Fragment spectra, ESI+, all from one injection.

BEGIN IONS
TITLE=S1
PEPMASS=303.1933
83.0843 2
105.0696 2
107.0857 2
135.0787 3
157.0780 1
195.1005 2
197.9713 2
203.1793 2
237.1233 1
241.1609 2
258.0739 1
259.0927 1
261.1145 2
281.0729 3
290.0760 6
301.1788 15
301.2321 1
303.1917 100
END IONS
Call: Ion formula probably C17H28NaO3+. A better scan would help confirm this. RT 7.3 min.

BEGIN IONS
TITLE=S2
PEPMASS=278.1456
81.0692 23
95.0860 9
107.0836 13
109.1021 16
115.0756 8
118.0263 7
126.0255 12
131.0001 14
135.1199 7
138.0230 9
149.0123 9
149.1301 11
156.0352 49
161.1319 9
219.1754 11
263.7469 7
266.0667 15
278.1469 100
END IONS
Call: Fragments with one fitting formula: 81.0692 C6H9+. No confident formula. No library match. RT 7.3 min.

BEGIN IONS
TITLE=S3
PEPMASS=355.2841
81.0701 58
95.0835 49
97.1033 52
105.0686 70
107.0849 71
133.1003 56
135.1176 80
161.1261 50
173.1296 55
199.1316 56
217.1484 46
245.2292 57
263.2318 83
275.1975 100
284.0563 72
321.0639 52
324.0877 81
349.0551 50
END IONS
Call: Ion formula probably C21H39O4+. Some main peaks are unassigned, so the spectrum may be mixed. RT 7.3 min.

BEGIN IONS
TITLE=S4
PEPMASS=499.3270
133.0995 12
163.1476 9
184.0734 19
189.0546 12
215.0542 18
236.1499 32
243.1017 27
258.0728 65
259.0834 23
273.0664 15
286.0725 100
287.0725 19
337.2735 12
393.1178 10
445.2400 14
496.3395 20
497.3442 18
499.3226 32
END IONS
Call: Ion formula probably C27H47O8+. A better scan would help confirm this. RT 7.3 min.

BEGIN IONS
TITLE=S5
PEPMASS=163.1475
79.0526 9
81.0680 21
93.0703 9 C7H9+ (loss of C5H10)
95.0852 5 C7H11+ (loss of C5H8)
107.0846 53 C8H11+ (loss of C4H8)
108.0865 5
121.0996 2
163.1476 100 C12H19+ (precursor)
END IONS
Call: Composition C12H19+; not identified further. A better scan would help confirm this. RT 7.3 min.

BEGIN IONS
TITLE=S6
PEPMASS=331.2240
81.0304 85 C3H6NaO+
81.0684 8
95.0847 8 C7H11+
107.0852 7 C8H11+
109.0990 5
111.0404 69 C4H8NaO2+
112.0462 6
129.0484 5
163.1481 13 C12H19+ (loss of C7H13NaO3)
169.0823 8 C7H14NaO3+ (loss of C12H18)
203.1785 8 C15H23+ (loss of C4H9NaO3)
243.1715 100 C15H24NaO+ (loss of C4H8O2)
244.1752 18
261.1823 9 C15H26NaO2+ (loss of C4H6O)
331.2224 39 C19H32NaO3+ (precursor)
END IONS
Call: Ion C19H32NaO3+, likely [M+Na]+ of C19H32O3; structure open. Class: Prenol lipids. RT 7.3 min.
Chance of each structure for C19H32O3 [M+Na]+: CC1=CC2C(CC1OC(=O)C(C)C)C(C)CCC2C(C)(C)O (0.23) | something else (0.77)

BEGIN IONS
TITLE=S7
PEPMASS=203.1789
81.0692 13 C6H9+ (loss of C9H14)
91.0527 4
93.0689 4 C7H9+ (loss of C8H14)
95.0841 15
105.0706 6
107.0842 13 C8H11+ (loss of C7H12)
109.1009 7 C8H13+ (loss of C7H10)
119.0849 20 C9H11+ (loss of C6H12)
120.0893 4
121.1017 16 C9H13+ (loss of C6H10)
123.1170 8 C9H15+ (loss of C6H8)
133.1007 27 C10H13+ (loss of C5H10)
147.1154 37 C11H15+ (loss of C4H8)
161.0957 5
161.1311 10 C12H17+ (loss of C3H6)
162.0981 4
175.1467 6 C13H19+ (loss of C2H4)
203.1792 100 C15H23+ (precursor)
END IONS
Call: Ion C15H23+, likely [M+H-H2O]+ of C15H24O; structure open. A better scan would help confirm this. RT 7.3 min.
Chance of each structure for C15H24O [M+H-H2O]+: CC1=C2C=C(C(C)C)CCC2(C)C(O)CC1 (0.15) | CC(C)C1=CC2=C(CCC2(C)O)C(C)CC1 (0.10) | something else (0.75)

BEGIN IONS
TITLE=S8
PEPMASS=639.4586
81.0304 11 C3H6NaO+
111.0408 10 C4H8NaO2+
169.0812 5
243.1713 21 C15H24NaO+
244.1743 5
331.2241 100 C19H32NaO3+
332.2275 19
END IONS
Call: Ion formula probably C38H64NaO6+. RT 7.4 min.

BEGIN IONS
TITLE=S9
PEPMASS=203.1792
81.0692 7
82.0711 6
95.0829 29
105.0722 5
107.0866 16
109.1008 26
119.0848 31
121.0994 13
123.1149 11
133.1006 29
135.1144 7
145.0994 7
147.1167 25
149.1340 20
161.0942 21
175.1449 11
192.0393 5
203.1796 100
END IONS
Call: Composition C15H23+; not identified further. A better scan would help confirm this. RT 7.4 min.

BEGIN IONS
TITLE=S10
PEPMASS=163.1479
76.0522 6
79.0537 3 C6H7+ (loss of C6H12)
81.0689 19 C6H9+ (loss of C6H10)
91.0531 4 C7H7+ (loss of C5H12)
95.0858 7 C7H11+ (loss of C5H8)
101.0247 3
104.0111 4
107.0859 53 C8H11+ (loss of C4H8)
109.1043 7
117.0639 4
119.0328 3
127.0366 3
135.1146 4
142.0434 5
145.0508 4
145.9504 4
151.0111 5
163.1477 100 C12H19+ (precursor)
END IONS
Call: Composition C12H19+; not identified further. A better scan would help confirm this. RT 7.4 min.

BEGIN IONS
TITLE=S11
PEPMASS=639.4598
81.0296 7
109.1037 6
111.0416 7 C4H8NaO2+
133.1026 6
169.0836 6 C7H14NaO3+
243.1736 18 C17H23O+
269.1088 6
331.2231 100 C19H32NaO3+
332.2304 28
335.2580 5 C21H35O3+
355.1512 6 C19H24NaO5+
361.2390 7
381.0974 7
405.1221 6
411.1112 16
595.2448 12
636.4254 9
637.3278 7
END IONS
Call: Ion formula probably C38H64NaO6+. A better scan would help confirm this. RT 7.4 min.

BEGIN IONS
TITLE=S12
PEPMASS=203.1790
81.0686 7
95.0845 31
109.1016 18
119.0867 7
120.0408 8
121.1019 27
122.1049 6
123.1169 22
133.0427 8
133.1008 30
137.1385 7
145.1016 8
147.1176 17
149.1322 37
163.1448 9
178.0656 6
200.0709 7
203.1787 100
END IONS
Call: Composition C15H23+; not identified further. RT 7.4 min.

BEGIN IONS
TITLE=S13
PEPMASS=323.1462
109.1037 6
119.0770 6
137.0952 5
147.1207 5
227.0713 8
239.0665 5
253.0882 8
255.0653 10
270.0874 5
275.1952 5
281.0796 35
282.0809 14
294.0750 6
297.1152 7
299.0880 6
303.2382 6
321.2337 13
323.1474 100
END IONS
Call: No confident formula. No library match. RT 7.4 min.

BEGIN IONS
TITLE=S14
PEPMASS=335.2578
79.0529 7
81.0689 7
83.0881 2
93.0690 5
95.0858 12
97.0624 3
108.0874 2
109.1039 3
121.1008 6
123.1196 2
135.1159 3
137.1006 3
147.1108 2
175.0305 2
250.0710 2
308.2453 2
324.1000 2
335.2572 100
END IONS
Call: Composition C21H35O3+; not identified further. RT 7.4 min.

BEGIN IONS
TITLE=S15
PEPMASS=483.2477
79.0521 4
81.0689 3 C6H9+
95.0859 3 C7H11+
109.1036 3
135.1198 3
148.9968 35 C2H7NaO4P+
189.0563 8
190.0573 3
203.0712 4
229.0856 3 C14H13O3+
251.0692 4
252.0759 3
259.0945 6 C15H15O4+
335.2587 10
336.2623 3
357.2333 6
377.0978 3
483.2469 100 C23H41NaO7P+ (precursor)
END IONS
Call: [M+Na]+ of C23H41O7P; a weak lead is CCC=CCC=CCC=CCCCCCCCC(=O)OCC(O)COP(=O)(O)OCC or something close to it. Class: Glycerophospholipids. A better scan would help confirm this. RT 7.4 min.
Chance of each structure for C23H41O7P [M+Na]+: CCC=CCC=CCC=CCCCCCCCC(=O)OCC(O)COP(=O)(O)OCC (0.39) | something else (0.61)

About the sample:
Species: Citrus sinensis
MS platform: maXis 4G
Preparation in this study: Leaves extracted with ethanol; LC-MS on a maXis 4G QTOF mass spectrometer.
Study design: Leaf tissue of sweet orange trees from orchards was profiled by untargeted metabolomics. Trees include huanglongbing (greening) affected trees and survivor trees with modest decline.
Extract: ethanol
Material: leaf
Method: maXis 4G LC-MS
Project: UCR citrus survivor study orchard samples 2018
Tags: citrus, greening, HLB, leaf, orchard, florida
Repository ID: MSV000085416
